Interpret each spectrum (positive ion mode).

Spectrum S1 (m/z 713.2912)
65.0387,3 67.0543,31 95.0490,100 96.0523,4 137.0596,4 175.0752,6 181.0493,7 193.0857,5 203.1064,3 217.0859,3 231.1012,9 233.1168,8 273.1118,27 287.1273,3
Low-mass fragments fit 95.0490 C6H7O+, 67.0543 C5H7+. Retention time: 421 s.

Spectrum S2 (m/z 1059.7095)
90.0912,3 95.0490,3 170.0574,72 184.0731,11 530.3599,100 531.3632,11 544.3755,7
Best ion formula, uncertain: C62H100NaO12+. Some main peaks are unassigned, so the spectrum may be mixed. Retention time: 412 s.

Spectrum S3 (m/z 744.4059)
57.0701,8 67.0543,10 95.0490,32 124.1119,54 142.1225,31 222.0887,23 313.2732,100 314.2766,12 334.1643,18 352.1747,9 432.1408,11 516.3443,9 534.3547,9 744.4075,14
Low-mass fragments fit 142.1225 C8H16NO+, 124.1119 C8H14N+, 95.0490 C6H7O+, 67.0543 C5H7+, 57.0701 C4H9+. Candidate ion formulas, none certain: C39H58N3O11+, score 0.20. Retention time: 413 s.

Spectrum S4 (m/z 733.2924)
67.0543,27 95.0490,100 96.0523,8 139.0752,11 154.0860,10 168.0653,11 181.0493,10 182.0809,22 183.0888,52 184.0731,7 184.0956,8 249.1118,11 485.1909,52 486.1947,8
Low-mass fragments fit 168.0653 C8H10NO3+, 154.0860 C8H12NO2+, 139.0752 C8H11O2+, 95.0490 C6H7O+, 67.0543 C5H7+. Retention time: 421 s.

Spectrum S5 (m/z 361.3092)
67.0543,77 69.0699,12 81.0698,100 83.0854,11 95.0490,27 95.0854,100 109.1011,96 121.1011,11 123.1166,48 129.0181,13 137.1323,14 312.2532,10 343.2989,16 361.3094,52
Losses from the precursor: H2O to 343.2989. Tentatively the lipid FA 24:4 (C24H40O2, [M+H]+). Estimated probability 0.74. Retention time: 415 s.

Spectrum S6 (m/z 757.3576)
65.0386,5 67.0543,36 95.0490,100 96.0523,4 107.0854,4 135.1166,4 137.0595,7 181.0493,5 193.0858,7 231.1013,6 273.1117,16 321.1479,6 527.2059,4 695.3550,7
Low-mass fragments fit 137.0595 C8H9O2+, 95.0490 C6H7O+, 67.0543 C5H7+. Candidate ion formulas, none certain: C44H53O11+, score 0.47. Retention time: 417 s.

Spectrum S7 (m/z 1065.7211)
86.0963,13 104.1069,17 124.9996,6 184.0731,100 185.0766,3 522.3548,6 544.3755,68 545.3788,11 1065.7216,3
Low-mass fragments fit 104.1069 C5H14NO+, 86.0963 C5H12N+. Possible markers: 104.1069 (choline). Retention time: 398 s.

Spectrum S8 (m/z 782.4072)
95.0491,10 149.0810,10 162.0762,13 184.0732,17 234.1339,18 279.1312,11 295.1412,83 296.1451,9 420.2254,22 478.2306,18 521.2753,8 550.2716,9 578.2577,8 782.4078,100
Low-mass fragments fit 162.0762 C6H12NO4+, 149.0810 C6H13O4+, 95.0491 C6H7O+. Retention time: 413 s.

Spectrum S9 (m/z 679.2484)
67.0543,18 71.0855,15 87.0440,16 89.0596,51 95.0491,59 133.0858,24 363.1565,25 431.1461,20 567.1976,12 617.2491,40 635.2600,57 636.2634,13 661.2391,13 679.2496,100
Losses from the precursor: H2O to 661.2391, CO2 to 635.2600. Low-mass fragments fit 133.0858 C6H13O3+, 95.0491 C6H7O+, 89.0596 C4H9O2+, 87.0440 C4H7O2+, 71.0855 C5H11+, 67.0543 C5H7+. Possible markers: 133.0858 (polyethylene glycol unit), 89.0596 (polyethylene glycol unit). Retention time: 412 s.

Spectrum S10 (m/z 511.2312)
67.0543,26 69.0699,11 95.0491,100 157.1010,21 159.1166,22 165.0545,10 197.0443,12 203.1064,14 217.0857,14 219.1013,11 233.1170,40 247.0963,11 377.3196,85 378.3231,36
Best ion formula, uncertain: C29H35O8+. Another ion of the same compound would help confirm this. Estimated probability 0.88. Retention time: 409 s.

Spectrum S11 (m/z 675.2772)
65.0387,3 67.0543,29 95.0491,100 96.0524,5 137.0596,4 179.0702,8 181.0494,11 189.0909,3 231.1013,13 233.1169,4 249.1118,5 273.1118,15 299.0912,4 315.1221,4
Low-mass fragments fit 95.0491 C6H7O+, 67.0543 C5H7+. Candidate ion formulas, none certain: C38H43O11+, score 0.12. Retention time: 413 s.

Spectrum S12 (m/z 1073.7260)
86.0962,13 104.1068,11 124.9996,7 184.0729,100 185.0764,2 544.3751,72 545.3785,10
Low-mass fragments fit 104.1068 C5H14NO+, 86.0962 C5H12N+. Retention time: 412 s.

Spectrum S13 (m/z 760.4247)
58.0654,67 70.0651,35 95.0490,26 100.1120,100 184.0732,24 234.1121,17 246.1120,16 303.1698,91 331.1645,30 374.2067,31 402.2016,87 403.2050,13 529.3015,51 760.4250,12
Low-mass fragments fit 100.1120 C6H14N+, 95.0490 C6H7O+, 70.0651 C4H8N+, 58.0654 C3H8N+. Possible markers: 70.0651 (proline immonium). Retention time: 413 s.

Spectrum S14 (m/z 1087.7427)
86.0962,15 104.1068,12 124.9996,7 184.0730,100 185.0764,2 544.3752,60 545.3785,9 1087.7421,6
The ion at 544.3752 would be the monomer if this is a proton-bound dimer. Low-mass fragments fit 104.1068 C5H14NO+, 86.0962 C5H12N+. Retention time: 408 s.

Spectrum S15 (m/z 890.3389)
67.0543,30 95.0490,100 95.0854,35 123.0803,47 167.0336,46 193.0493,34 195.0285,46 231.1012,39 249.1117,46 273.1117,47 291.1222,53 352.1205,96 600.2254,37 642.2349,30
Low-mass fragments fit 123.0803 C8H11O+, 95.0854 C7H11+, 95.0490 C6H7O+, 67.0543 C5H7+. Retention time: 410 s.

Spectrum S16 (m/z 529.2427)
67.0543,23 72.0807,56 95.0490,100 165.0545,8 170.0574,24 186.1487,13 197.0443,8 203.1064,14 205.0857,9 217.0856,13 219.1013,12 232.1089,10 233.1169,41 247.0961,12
Ion C29H37O9+, likely [M+H]+ of C29H36O9; structure open. Estimated probability 0.85. Retention time: 408 s.

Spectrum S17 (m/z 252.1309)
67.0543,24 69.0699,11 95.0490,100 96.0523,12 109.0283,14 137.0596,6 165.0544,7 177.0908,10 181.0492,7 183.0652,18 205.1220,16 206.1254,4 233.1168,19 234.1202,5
Low-mass fragments fit 95.0490 C6H7O+, 69.0699 C5H9+, 67.0543 C5H7+. Retention time: 414 s.

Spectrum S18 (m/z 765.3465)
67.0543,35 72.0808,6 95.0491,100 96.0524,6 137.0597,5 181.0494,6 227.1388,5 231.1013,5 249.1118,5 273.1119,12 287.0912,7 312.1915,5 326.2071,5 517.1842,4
Low-mass fragments fit 95.0491 C6H7O+, 72.0808 C4H10N+, 67.0543 C5H7+. Retention time: 413 s.

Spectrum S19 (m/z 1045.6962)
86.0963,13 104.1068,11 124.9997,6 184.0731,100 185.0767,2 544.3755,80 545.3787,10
Best ion formula, uncertain: C52H105N2O14P2+. What was isolated is the M+2 isotope of that ion. Estimated probability 0.61. Retention time: 401 s.

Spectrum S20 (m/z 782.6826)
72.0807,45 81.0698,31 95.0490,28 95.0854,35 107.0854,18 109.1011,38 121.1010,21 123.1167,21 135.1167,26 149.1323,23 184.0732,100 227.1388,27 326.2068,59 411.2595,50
Low-mass fragments fit 149.1323 C11H17+, 135.1167 C10H15+, 121.1010 C9H13+, 109.1011 C8H13+, 95.0854 C7H11+, 95.0490 C6H7O+, 81.0698 C6H9+, 72.0807 C4H10N+. Retention time: 419 s.

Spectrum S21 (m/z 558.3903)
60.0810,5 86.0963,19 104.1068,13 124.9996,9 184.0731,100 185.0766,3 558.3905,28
Likely the lipid LPC 22:2 or its isomer PC O-22:2 (C30H58NO7P, [M+H-H2O]+). Estimated probability 0.78. Retention time: 411 s.

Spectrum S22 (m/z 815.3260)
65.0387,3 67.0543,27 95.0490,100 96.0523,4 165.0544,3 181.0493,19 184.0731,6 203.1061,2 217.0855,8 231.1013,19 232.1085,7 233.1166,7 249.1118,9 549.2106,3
Low-mass fragments fit 95.0490 C6H7O+, 67.0543 C5H7+. Retention time: 416 s.

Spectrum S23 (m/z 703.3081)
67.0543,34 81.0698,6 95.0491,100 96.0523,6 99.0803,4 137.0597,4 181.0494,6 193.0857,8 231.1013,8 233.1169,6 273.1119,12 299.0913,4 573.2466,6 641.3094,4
Low-mass fragments fit 95.0491 C6H7O+, 81.0698 C6H9+, 67.0543 C5H7+. Candidate ion formulas, none certain: C33H52O14P+, score 0.60; C40H47O11+, score 0.27; C38H48NaO11+, score 0.10. The first would be C33H51O14P as [M+H]+. Retention time: 405 s.

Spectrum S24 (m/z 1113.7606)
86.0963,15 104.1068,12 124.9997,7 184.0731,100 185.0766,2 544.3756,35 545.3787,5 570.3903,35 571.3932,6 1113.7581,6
Low-mass fragments fit 104.1068 C5H14NO+, 86.0963 C5H12N+. Retention time: 415 s.

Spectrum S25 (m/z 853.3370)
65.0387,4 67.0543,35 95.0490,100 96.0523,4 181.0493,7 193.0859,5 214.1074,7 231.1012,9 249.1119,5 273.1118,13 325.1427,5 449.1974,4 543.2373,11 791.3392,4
Low-mass fragments fit 95.0490 C6H7O+, 67.0543 C5H7+. Retention time: 415 s.

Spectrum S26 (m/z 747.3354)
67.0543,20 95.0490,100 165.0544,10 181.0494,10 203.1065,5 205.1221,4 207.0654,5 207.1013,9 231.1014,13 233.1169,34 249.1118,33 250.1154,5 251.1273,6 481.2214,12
Best ion formula, uncertain: C42H51O12+. Estimated probability 0.82. Retention time: 418 s.

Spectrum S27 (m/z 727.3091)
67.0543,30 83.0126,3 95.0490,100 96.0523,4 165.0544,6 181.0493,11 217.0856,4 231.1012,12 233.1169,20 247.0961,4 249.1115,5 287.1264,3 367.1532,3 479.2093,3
Best ion formula, uncertain: C42H47O11+. Estimated probability 0.67. Retention time: 411 s.

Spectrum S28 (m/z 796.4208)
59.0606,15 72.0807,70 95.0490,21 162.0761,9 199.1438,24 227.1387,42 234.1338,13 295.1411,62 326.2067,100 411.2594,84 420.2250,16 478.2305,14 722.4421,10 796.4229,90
Low-mass fragments fit 162.0761 C6H12NO4+, 95.0490 C6H7O+, 72.0807 C4H10N+, 59.0606 C2H7N2+. Retention time: 421 s.

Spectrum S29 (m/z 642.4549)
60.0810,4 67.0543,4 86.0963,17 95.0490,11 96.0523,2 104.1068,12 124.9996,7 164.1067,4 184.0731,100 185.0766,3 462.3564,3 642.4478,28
Low-mass fragments fit 104.1068 C5H14NO+, 95.0490 C6H7O+, 86.0963 C5H12N+. Retention time: 411 s.

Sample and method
Organism listed for the study: Alternaria
Instrument: Q Exactive
Method: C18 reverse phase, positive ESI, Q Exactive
Extract: ethyl acetate
Material: fungal culture extract
Time: 3 weeks
Project: Chemical and Genetic Fungal Diversity
Keywords: LCMS, ALTERNARIA
Accession: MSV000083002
